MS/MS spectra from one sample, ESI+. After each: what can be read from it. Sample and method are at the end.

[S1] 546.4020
95.042 58
96.895 47
96.938 47
97.040 40
106.086 44
119.151 43
121.065 191 C8H9O+
128.954 44
133.086 999
165.091 374 C10H13O2+
177.112 300
183.009 52
184.796 46
194.196 50
209.118 200 C12H17O3+
215.212 49
218.907 46
247.207 357 C17H27O+
253.145 56
268.793 45
290.290 46
291.233 758 C19H31O2+
335.260 166
400.679 50
403.234 267 C20H35O8+ (C9H21N lost)
487.089 49
529.376 133 C29H53O8+ (NH3 lost)
Interpretation: [M+NH4]+ of C29H52O8; a weak lead is CCCCCCCCCc1ccc(OCCOCCOCCOCCOCCOCCOCCO)cc1 or something close to it. Estimated probability 0.51. RT = 13.6 min.
Chance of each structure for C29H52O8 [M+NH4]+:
CCCCCCCCCc1ccc(OCCOCCOCCOCCOCCOCCOCCO)cc1: 21%
CCCCCCC(C)(C)c1ccc(OCCOCCOCCOCCOCCOCCOCCO)cc1: 17%
something else: 62%

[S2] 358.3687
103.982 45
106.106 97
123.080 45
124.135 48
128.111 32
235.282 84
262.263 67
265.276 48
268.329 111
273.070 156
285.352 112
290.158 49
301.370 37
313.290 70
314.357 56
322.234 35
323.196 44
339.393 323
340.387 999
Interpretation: Ion formula probably C22H48NO2+. RT = 13.6 min

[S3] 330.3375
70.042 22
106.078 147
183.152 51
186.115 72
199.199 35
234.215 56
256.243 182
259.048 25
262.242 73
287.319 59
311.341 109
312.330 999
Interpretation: The ion is C20H44NO2+. This scan alone may not settle the call. RT = 13.7 min

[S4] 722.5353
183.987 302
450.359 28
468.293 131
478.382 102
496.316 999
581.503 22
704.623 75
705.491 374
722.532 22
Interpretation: Ion formula probably C38H77NO9P+. Likely class: Glycerophospholipids. This scan alone may not settle the call. Estimated probability 0.82. RT = 13.7 min

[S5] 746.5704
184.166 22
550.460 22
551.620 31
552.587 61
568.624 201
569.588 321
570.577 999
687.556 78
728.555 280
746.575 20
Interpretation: Ion formula probably C41H78NO10+. What was isolated is the M+2 isotope of that ion. Estimated probability 0.81. RT = 13.7 min

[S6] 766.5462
435.264 28
437.180 23
590.535 999 C34H72NO6+ (C7H5NaO4 lost)
591.560 87
748.749 28
749.550 109
Interpretation: [M+Na]+ of C41H77NO10; a weak lead is CCCCCC=CCCCCCCCCCC(O)C(COC1OC(C(=O)O)C(O)C(O)C1O)NC(=O)C(O)CCCCCCCCCCCCCC or something close to it. This ion alone may not settle the call. Estimated probability 0.51. RT = 13.7 min

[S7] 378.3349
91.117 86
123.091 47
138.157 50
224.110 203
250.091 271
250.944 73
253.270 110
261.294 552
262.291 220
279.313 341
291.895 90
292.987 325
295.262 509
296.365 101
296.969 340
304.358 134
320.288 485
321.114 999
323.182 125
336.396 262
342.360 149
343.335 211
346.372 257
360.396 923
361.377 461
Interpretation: The ion is C22H45NNaO2+. This ion alone may not settle the call. Some main peaks are unassigned, so the spectrum may be mixed. RT = 13.8 min

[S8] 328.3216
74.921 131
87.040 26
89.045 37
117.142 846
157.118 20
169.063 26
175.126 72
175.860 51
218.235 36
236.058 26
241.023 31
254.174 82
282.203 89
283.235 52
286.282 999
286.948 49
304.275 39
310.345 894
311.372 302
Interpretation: The ion is C20H42NO2+. Some main peaks are unassigned, so the spectrum may be mixed. RT = 13.8 min

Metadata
Source: Homo sapiens
Acquired on: LTQ Orbitrap Velos
Study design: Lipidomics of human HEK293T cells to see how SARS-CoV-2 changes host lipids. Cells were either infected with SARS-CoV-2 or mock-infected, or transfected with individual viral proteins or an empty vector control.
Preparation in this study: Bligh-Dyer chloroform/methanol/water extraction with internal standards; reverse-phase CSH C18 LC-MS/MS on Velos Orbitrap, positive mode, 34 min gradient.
Treatment: viral protein NSP4 plasmid
Time: 48 h
Material: cells
Strain: HEK293T
Data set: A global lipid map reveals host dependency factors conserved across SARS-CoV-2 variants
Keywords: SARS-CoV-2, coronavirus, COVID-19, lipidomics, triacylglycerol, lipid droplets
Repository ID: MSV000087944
